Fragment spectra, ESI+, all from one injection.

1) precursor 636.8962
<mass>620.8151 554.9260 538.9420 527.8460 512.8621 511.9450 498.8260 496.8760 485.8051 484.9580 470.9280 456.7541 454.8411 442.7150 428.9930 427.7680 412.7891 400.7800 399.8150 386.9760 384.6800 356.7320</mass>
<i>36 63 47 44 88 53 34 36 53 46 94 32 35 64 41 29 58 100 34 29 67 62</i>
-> Reads as inorganic or metal-containing ion. Retention time: 3318 s.

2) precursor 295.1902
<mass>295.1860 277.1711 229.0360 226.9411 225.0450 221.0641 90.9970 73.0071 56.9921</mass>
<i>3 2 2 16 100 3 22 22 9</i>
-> Reads as siloxane background ion. This scan alone may not settle the call. Retention time: 3318 s.

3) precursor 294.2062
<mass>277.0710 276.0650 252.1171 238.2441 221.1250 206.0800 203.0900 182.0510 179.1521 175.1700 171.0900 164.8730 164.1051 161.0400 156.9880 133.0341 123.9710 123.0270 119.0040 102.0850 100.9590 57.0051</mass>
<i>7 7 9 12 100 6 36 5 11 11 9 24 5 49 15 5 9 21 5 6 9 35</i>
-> Best ion formula, uncertain: C17H28NO3+. Some main peaks are unassigned, so the spectrum may be mixed. Retention time: 3318 s.

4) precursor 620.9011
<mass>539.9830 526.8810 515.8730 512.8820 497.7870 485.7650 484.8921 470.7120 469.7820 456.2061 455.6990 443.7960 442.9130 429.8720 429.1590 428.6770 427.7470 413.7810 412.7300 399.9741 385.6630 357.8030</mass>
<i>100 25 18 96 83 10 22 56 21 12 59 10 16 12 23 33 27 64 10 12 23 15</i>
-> Reads as inorganic or metal-containing ion. Retention time: 3319 s.

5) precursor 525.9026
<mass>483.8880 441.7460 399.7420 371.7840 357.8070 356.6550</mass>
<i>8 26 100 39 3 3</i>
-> Reads as inorganic or metal-containing ion. Retention time: 3319 s.

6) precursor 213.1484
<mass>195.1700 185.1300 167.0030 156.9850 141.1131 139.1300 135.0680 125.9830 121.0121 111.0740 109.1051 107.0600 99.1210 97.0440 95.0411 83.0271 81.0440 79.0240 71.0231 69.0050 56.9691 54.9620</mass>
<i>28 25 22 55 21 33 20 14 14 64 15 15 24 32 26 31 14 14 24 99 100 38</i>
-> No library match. No formula scored well. Retention time: 3319 s.

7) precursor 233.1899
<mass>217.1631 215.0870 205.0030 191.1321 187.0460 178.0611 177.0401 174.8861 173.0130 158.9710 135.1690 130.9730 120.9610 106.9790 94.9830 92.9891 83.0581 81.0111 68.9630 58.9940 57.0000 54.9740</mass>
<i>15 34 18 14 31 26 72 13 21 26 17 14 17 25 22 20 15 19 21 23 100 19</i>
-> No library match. No formula scored well. Retention time: 3319 s.

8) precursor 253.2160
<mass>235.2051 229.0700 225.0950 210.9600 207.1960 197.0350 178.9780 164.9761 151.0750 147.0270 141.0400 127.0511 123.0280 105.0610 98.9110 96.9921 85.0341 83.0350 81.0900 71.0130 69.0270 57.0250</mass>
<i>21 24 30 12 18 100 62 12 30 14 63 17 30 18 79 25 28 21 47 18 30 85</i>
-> Best ion formula, uncertain: C16H29O2+. Some main peaks are unassigned, so the spectrum may be mixed. Retention time: 3319 s.

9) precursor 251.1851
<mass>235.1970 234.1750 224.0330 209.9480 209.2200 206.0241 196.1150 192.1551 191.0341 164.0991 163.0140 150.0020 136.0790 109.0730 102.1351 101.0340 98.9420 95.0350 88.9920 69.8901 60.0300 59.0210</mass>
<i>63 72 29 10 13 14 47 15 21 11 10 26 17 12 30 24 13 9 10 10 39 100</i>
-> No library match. No formula scored well. Retention time: 3319 s.

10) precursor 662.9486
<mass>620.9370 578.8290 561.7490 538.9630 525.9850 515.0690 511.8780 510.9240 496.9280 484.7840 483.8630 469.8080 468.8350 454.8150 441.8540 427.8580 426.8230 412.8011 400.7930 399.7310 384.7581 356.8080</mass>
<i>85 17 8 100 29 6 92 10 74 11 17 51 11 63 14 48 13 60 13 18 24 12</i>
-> Reads as inorganic or metal-containing ion. Retention time: 3320 s.

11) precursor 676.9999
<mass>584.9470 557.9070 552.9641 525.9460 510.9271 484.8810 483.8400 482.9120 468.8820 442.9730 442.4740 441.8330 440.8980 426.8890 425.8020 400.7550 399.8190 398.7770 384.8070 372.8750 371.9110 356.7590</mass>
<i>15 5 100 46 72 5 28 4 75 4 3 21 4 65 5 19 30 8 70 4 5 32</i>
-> Reads as inorganic or metal-containing ion. Retention time: 3320 s.

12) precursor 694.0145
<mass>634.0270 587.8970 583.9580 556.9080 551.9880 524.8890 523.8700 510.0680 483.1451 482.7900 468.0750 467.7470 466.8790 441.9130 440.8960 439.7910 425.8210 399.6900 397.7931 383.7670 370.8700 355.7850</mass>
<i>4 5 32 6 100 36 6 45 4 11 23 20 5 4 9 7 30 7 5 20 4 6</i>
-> Reads as inorganic or metal-containing ion. Retention time: 3320 s.

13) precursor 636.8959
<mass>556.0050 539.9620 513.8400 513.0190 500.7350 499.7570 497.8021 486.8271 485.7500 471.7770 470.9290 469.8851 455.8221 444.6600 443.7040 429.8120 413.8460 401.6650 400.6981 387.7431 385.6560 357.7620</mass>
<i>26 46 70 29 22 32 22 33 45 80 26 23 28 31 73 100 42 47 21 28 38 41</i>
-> Reads as inorganic or metal-containing ion. Retention time: 3320 s.

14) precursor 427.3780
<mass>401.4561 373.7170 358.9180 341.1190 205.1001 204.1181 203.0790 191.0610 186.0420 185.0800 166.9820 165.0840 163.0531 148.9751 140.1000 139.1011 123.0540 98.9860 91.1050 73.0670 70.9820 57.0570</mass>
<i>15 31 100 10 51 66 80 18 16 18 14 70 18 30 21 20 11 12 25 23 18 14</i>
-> Best ion formula, uncertain: C26H51O4+. This scan alone may not settle the call. Some main peaks are unassigned, so the spectrum may be mixed. Retention time: 3320 s.

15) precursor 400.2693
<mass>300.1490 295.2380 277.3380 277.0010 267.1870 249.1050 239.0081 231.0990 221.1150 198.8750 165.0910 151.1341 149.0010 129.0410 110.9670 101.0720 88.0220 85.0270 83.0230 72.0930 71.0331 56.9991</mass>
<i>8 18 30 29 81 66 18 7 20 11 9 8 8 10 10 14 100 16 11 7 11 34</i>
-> Best ion formula, uncertain: C21H38NO6+. This scan alone may not settle the call. Some main peaks are unassigned, so the spectrum may be mixed. Retention time: 3320 s.

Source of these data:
Source: Homo sapiens
Acquired on: Orbitrap Eclipse
Study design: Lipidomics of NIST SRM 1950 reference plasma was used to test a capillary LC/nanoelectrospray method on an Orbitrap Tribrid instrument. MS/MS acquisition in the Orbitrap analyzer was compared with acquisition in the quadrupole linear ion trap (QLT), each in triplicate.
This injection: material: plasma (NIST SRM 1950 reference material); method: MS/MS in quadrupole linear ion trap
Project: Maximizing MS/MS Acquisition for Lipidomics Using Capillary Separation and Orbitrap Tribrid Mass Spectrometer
Tags: lipidomics, nanoLC, tribrid instrument
